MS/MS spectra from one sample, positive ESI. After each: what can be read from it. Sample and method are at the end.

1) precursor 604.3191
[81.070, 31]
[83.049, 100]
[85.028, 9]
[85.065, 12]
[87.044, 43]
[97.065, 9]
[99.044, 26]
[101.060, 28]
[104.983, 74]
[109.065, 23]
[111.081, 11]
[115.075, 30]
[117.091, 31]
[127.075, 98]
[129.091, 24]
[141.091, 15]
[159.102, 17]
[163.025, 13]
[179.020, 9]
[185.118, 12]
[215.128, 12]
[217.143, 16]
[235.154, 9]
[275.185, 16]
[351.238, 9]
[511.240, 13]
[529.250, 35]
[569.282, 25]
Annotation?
Neutral losses: H2O + NH3 to 569.282. Low-mass fragments fit 159.102 C8H15O3+, 117.091 C6H13O2+, 115.075 C6H11O2+, 111.081 C7H11O+, 109.065 C7H9O+, 101.060 C5H9O2+, 99.044 C5H7O2+, 87.044 C4H7O2+, 85.065 C5H9O+, 85.028 C4H5O2+, 83.049 C5H7O+, 81.070 C6H9+. Observed at 9.9 min.

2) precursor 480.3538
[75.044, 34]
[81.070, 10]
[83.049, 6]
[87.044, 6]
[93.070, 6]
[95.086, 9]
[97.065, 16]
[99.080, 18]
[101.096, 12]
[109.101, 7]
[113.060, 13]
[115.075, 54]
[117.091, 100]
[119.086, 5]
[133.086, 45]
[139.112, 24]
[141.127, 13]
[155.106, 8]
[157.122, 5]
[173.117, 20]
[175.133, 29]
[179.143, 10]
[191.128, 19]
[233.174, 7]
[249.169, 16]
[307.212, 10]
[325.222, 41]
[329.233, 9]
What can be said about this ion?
Best ion formula, uncertain: C24H50NO8+. Observed at 9.9 min.
Peak assignments: 75.044 C3H7O2+ | 81.070 C6H9+ | 83.049 C5H7O+ | 87.044 C4H7O2+ | 93.070 C7H9+ | 95.086 C7H11+ | 97.065 C6H9O+ | 99.080 C6H11O+ | 101.096 C6H13O+ | 109.101 C8H13+ | 113.060 C6H9O2+ | 115.075 C6H11O2+ | 117.091 C6H13O2+ | 119.086 C9H11+ | 133.086 C6H13O3+ | 139.112 C9H15O+ | 141.127 C9H17O+ | 155.106 C9H15O2+ | 157.122 C9H17O2+ | 173.117 C9H17O3+ | 175.133 C9H19O3+ | 179.143 C12H19O+ | 191.128 C9H19O4+ | 233.174 C12H25O4+ | 249.169 C12H25O5+ | 307.212 C15H31O6+ | 325.222 C15H33O7+

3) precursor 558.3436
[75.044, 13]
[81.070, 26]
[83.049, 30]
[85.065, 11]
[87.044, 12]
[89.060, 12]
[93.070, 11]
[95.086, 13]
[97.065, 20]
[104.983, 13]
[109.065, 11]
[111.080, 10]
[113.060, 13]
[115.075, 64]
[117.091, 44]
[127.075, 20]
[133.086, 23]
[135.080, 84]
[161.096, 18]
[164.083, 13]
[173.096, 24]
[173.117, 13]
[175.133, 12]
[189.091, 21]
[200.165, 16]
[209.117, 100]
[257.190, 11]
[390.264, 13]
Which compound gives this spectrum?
Best ion formula, uncertain: C32H48NO7+. Observed at 9.9 min.
Peak assignments: 75.044 C3H7O2+ | 81.070 C6H9+ | 83.049 C5H7O+ | 85.065 C5H9O+ | 87.044 C4H7O2+ | 93.070 C7H9+ | 95.086 C7H11+ | 97.065 C6H9O+ | 104.983 C2HO5+ | 109.065 C7H9O+ | 111.080 C7H11O+ | 113.060 C6H9O2+ | 115.075 C6H11O2+ | 117.091 C6H13O2+ | 127.075 C7H11O2+ | 135.080 C9H11O+ | 161.096 C11H13O+ | 164.083 C10H12O2+• | 173.096 C12H13O+ | 173.117 C9H17O3+ | 175.133 C9H19O3+ | 189.091 C12H13O2+ | 200.165 C11H22NO2+ | 209.117 C12H17O3+ | 257.190 C18H25O+ | 390.264 C23H36NO4+

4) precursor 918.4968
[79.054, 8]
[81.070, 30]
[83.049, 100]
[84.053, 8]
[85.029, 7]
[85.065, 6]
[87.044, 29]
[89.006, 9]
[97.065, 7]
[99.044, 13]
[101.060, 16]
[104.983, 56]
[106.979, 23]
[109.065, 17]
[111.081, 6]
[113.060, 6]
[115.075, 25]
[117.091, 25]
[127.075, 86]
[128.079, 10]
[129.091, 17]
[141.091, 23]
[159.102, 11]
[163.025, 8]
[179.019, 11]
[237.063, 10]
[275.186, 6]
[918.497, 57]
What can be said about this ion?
Low-mass fragments fit 117.091 C6H13O2+, 111.081 C7H11O+, 109.065 C7H9O+, 101.060 C5H9O2+, 99.044 C5H7O2+, 97.065 C6H9O+, 87.044 C4H7O2+, 85.065 C5H9O+, 85.029 C4H5O2+, 83.049 C5H7O+, 81.070 C6H9+, 79.054 C6H7+. Observed at 9.9 min.

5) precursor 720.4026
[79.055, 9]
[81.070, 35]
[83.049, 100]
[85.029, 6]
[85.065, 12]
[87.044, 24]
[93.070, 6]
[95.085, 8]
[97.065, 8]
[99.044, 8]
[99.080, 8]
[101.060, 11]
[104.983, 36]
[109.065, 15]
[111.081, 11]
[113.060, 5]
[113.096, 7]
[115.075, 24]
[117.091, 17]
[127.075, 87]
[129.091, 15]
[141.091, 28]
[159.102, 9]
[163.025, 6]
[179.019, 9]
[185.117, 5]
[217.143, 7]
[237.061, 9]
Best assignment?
Low-mass fragments fit 159.102 C8H15O3+, 117.091 C6H13O2+, 115.075 C6H11O2+, 113.096 C7H13O+, 111.081 C7H11O+, 109.065 C7H9O+, 101.060 C5H9O2+, 99.080 C6H11O+, 99.044 C5H7O2+, 97.065 C6H9O+, 95.085 C7H11+, 93.070 C7H9+, 87.044 C4H7O2+, 85.065 C5H9O+, 85.029 C4H5O2+, 83.049 C5H7O+, 81.070 C6H9+, 79.055 C6H7+. Observed at 9.9 min.

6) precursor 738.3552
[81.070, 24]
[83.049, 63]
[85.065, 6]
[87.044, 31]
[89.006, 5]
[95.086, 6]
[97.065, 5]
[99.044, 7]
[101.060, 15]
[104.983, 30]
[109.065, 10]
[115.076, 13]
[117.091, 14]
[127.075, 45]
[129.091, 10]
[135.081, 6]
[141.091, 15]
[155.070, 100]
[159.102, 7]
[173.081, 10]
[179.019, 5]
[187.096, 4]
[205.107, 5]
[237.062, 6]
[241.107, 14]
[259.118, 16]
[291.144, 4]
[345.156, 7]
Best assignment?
Likely formula C33H52O17 ([M+NH4]+, ion C33H56NO17+). A better scan would help confirm this. Observed at 9.9 min.
Peak assignments: 81.070 C6H9+ | 83.049 C5H7O+ | 85.065 C5H9O+ | 87.044 C4H7O2+ | 95.086 C7H11+ | 97.065 C6H9O+ | 99.044 C5H7O2+ | 101.060 C5H9O2+ | 104.983 C2HO5+ | 109.065 C7H9O+ | 115.076 C6H11O2+ | 117.091 C6H13O2+ | 127.075 C7H11O2+ | 129.091 C7H13O2+ | 135.081 C9H11O+ | 141.091 C8H13O2+ | 155.070 C8H11O3+ | 159.102 C8H15O3+ | 173.081 C8H13O4+ | 179.019 C5H7O7+ | 187.096 C9H15O4+ | 205.107 C9H17O5+ | 241.107 C12H17O5+ | 259.118 C12H19O6+ | 291.144 C13H23O7+ | 345.156 C16H25O8+

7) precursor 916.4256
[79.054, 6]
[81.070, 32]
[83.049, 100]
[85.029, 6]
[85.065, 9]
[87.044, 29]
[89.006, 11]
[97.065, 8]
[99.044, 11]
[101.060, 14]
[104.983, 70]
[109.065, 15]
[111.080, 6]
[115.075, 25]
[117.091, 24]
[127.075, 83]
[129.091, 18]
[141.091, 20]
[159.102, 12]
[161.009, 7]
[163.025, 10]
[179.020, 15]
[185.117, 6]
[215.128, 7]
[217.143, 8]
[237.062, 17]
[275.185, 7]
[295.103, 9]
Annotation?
Low-mass fragments fit 159.102 C8H15O3+, 141.091 C8H13O2+, 127.075 C7H11O2+, 117.091 C6H13O2+, 115.075 C6H11O2+, 111.080 C7H11O+, 109.065 C7H9O+, 101.060 C5H9O2+, 99.044 C5H7O2+, 97.065 C6H9O+, 87.044 C4H7O2+, 85.065 C5H9O+, 85.029 C4H5O2+, 83.049 C5H7O+, 81.070 C6H9+, 79.054 C6H7+. Observed at 9.9 min.

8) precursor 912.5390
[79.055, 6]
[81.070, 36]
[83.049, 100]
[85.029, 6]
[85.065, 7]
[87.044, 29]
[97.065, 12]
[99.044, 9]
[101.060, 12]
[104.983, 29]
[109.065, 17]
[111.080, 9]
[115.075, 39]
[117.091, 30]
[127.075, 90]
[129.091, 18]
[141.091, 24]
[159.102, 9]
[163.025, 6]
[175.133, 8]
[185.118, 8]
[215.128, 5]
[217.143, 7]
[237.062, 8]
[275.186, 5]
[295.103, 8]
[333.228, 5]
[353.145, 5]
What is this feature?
Low-mass fragments fit 159.102 C8H15O3+, 141.091 C8H13O2+, 127.075 C7H11O2+, 117.091 C6H13O2+, 115.075 C6H11O2+, 111.080 C7H11O+, 109.065 C7H9O+, 101.060 C5H9O2+, 99.044 C5H7O2+, 97.065 C6H9O+, 87.044 C4H7O2+, 85.065 C5H9O+, 85.029 C4H5O2+, 83.049 C5H7O+, 81.070 C6H9+, 79.055 C6H7+. Observed at 9.9 min.

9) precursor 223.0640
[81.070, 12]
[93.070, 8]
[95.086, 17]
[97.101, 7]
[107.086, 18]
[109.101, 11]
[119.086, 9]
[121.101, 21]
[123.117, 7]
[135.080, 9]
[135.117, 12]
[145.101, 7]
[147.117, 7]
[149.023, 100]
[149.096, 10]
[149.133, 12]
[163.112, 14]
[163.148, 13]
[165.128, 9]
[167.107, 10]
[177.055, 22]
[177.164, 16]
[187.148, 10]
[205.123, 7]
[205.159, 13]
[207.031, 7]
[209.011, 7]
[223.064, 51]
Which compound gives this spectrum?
Low-mass fragments fit 119.086 C9H11+, 107.086 C8H11+, 97.101 C7H13+, 95.086 C7H11+, 93.070 C7H9+, 81.070 C6H9+. Observed at 10.0 min.

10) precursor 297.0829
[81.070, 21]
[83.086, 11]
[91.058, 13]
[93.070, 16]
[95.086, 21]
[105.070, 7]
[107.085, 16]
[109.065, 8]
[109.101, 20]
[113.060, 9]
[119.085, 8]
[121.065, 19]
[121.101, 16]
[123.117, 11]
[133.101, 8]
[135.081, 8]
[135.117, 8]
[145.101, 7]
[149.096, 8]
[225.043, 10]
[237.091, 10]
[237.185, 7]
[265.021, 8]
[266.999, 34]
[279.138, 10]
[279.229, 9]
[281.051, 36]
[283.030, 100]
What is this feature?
Reads as metal adduct ion. Observed at 10.0 min.

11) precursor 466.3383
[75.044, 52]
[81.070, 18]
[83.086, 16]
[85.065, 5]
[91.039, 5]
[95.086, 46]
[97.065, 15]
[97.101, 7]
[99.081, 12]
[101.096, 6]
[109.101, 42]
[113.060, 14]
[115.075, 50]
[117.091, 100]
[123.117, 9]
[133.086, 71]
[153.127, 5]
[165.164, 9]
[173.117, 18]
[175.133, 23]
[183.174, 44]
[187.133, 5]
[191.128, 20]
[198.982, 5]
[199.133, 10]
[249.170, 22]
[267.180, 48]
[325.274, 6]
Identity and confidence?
Likely formula C23H44O8 ([M+NH4]+, ion C23H48NO8+). Observed at 10.0 min.
Peak assignments: 75.044 C3H7O2+ | 81.070 C6H9+ | 83.086 C6H11+ | 85.065 C5H9O+ | 91.039 C3H7O3+ | 95.086 C7H11+ | 97.065 C6H9O+ | 97.101 C7H13+ | 99.081 C6H11O+ | 101.096 C6H13O+ | 109.101 C8H13+ | 113.060 C6H9O2+ | 115.075 C6H11O2+ | 117.091 C6H13O2+ | 123.117 C9H15+ | 133.086 C6H13O3+ | 153.127 C10H17O+ | 165.164 C12H21+ | 173.117 C9H17O3+ | 175.133 C9H19O3+ | 183.174 C12H23O+ | 187.133 C10H19O3+ | 191.128 C9H19O4+ | 199.133 C11H19O3+ | 249.170 C12H25O5+ | 267.180 C12H27O6+ | 325.274 C20H37O3+

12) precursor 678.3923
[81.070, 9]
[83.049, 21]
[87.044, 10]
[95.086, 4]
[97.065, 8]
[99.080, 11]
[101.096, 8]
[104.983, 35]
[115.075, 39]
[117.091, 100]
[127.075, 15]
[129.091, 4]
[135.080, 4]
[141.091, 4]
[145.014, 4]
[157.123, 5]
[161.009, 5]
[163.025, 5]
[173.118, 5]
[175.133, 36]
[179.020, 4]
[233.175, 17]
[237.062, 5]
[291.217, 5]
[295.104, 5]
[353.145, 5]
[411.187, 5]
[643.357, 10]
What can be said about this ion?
Neutral losses: H2O + NH3 to 643.357. Low-mass fragments fit 173.118 C9H17O3+, 157.123 C9H17O2+, 117.091 C6H13O2+, 115.075 C6H11O2+, 101.096 C6H13O+, 99.080 C6H11O+, 97.065 C6H9O+, 87.044 C4H7O2+, 83.049 C5H7O+, 81.070 C6H9+. Observed at 10.0 min.

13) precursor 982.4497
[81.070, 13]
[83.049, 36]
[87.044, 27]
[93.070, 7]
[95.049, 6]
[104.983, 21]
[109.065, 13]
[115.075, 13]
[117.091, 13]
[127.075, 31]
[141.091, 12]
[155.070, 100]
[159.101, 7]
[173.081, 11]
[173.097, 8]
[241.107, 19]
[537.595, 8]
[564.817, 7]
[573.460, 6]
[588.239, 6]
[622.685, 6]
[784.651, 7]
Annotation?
Likely formula C44H68O23 ([M+NH4]+, ion C44H72NO23+). A better scan would help confirm this. Observed at 10.0 min.
Peak assignments: 81.070 C6H9+ | 83.049 C5H7O+ | 87.044 C4H7O2+ | 93.070 C7H9+ | 95.049 C6H7O+ | 104.983 C2HO5+ | 109.065 C7H9O+ | 115.075 C6H11O2+ | 117.091 C6H13O2+ | 127.075 C7H11O2+ | 141.091 C8H13O2+ | 155.070 C8H11O3+ | 159.101 C8H15O3+ | 173.081 C8H13O4+ | 173.097 C12H13O+ | 241.107 C12H17O5+
Possible structures for C44H68O23 [M+NH4]+ (probability): 0.16 CC(O)CC(=O)OC(C)CC(=O)OC(C)CC(=O)OC(C)CC(=O)OC(C)CC(=O)OC(C)CC(=O)OC(C)CC(=O)OC(C)CC(=O)OC(C)CC(=O)OC(C)CC(=O)OC(C)CC(=O)O (in silico) | 0.84 other

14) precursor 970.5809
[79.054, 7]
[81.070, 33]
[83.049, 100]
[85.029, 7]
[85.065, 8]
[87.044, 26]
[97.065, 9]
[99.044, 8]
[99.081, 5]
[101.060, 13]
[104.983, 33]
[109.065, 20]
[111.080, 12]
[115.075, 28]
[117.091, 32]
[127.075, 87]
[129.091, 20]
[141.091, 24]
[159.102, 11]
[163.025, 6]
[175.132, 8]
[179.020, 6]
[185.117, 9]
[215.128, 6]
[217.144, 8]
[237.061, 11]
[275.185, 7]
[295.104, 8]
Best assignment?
Low-mass fragments fit 159.102 C8H15O3+, 117.091 C6H13O2+, 115.075 C6H11O2+, 111.080 C7H11O+, 109.065 C7H9O+, 101.060 C5H9O2+, 99.081 C6H11O+, 99.044 C5H7O2+, 97.065 C6H9O+, 87.044 C4H7O2+, 85.065 C5H9O+, 85.029 C4H5O2+, 83.049 C5H7O+, 81.070 C6H9+, 79.054 C6H7+. Observed at 10.0 min.

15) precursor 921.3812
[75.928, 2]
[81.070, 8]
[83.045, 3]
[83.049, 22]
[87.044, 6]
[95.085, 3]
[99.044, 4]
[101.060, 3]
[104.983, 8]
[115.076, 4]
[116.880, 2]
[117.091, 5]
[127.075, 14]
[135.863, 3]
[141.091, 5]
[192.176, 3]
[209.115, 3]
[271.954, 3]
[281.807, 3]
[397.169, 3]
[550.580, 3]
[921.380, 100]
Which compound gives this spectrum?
Low-mass fragments fit 115.076 C6H11O2+, 101.060 C5H9O2+, 95.085 C7H11+, 87.044 C4H7O2+, 83.049 C5H7O+, 81.070 C6H9+. Observed at 10.0 min.

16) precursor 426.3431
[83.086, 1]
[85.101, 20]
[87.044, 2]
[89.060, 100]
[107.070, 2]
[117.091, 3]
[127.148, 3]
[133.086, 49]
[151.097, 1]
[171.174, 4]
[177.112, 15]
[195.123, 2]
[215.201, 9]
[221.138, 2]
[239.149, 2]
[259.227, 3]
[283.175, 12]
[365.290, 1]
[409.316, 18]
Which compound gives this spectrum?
[M+NH4]+ of C21H44O7; best candidate, uncertain: CCCCCCCCCOCCOCCOCCOCCOCCOCCO. Observed at 10.0 min.
Peak assignments: 85.101 C6H13+ | 89.060 C4H9O2+ | 133.086 C6H13O3+ | 171.174 C11H23O+ | 177.112 C8H17O4+ | 215.201 C13H27O2+ | 283.175 C12H27O7+ | 409.316 C21H45O7+ (NH3 lost)
Possible structures for C21H44O7 [M+NH4]+ (probability): 0.66 CCCCCCCCCOCCOCCOCCOCCOCCOCCO | 0.34 other

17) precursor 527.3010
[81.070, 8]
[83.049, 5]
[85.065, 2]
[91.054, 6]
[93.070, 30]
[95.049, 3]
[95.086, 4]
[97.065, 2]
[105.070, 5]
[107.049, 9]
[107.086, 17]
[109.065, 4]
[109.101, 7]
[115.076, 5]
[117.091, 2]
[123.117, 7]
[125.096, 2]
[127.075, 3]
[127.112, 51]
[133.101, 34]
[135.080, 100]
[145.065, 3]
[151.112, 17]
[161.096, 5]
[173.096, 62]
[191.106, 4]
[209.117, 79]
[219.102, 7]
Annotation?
Best ion formula, uncertain: C31H43O7+. Observed at 10.0 min.
Peak assignments: 81.070 C6H9+ | 83.049 C5H7O+ | 91.054 C7H7+ | 93.070 C7H9+ | 105.070 C8H9+ | 107.049 C7H7O+ | 107.086 C8H11+ | 109.065 C7H9O+ | 109.101 C8H13+ | 115.076 C6H11O2+ | 123.117 C9H15+ | 127.112 C8H15O+ | 133.101 C10H13+ | 135.080 C9H11O+ | 151.112 C10H15O+ | 161.096 C11H13O+ | 173.096 C12H13O+ | 191.106 C12H15O2+ | 209.117 C12H17O3+ | 219.102 C13H15O3+

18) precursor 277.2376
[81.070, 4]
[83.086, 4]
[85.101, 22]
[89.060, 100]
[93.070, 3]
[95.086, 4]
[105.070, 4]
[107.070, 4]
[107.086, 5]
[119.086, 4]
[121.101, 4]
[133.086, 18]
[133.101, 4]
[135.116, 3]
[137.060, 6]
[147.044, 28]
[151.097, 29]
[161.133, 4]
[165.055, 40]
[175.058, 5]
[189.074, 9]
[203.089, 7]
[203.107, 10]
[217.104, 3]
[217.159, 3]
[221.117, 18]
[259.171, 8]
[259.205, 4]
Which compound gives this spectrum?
[M+H]+ of C15H32O4; best candidate, uncertain: 2-[2-(2-nonoxyethoxy)ethoxy]ethanol, CCCCCCCCCOCCOCCOCCO. Class: Organooxygen compounds. Observed at 10.0 min.
Peak assignments: 85.101 C6H13+ | 95.086 C7H11+ | 107.070 C4H11O3+ | 107.086 C8H11+ | 119.086 C9H11+ | 121.101 C9H13+ | 151.097 C6H15O4+ | 161.133 C12H17+
Possible structures for C15H32O4 [M+H]+ (probability): 0.59 2-[2-(2-nonoxyethoxy)ethoxy]ethanol, CCCCCCCCCOCCOCCOCCO | 0.41 other

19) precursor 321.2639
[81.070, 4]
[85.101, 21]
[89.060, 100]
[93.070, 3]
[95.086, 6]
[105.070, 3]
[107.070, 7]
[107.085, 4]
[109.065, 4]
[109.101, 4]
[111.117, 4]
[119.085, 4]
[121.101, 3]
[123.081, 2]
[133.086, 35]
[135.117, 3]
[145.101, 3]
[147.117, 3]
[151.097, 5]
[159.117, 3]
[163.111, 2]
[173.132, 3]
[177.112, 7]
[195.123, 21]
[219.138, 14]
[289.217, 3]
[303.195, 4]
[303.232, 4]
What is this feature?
[M+H]+ of C17H36O5; a weak lead is 2-[2-[2-(2-nonoxyethoxy)ethoxy]ethoxy]ethanol, CCCCCCCCCOCCOCCOCCOCCO or something close to it. Class: Organooxygen compounds. Observed at 10.1 min.
Peak assignments: 81.070 C6H9+ | 85.101 C6H13+ | 95.086 C7H11+ | 107.070 C4H11O3+ | 109.065 C7H9O+ | 109.101 C8H13+ | 119.085 C9H11+ | 151.097 C6H15O4+ | 195.123 C8H19O5+
Possible structures for C17H36O5 [M+H]+ (probability): 0.20 2-[2-[2-(2-nonoxyethoxy)ethoxy]ethoxy]ethanol, CCCCCCCCCOCCOCCOCCOCCO | 0.80 other

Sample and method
Source given for the study: environmental samples
MS platform: Q Exactive
Study design: Non-targeted metabolomics of dissolved organic matter extracted from coral reef seawater in Curacao. The runs are environmental samples with blanks and a pooled QC, and no experimental groups are defined.
Preparation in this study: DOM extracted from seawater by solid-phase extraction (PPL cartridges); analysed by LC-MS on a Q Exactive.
Sample metadata: material: coral reef seawater dissolved organic matter; setting: coral reef; extract: solid-phase extraction (PPL); method: Q Exactive LC-MS
Dataset: DOM - Curacao Coral Reef
Repository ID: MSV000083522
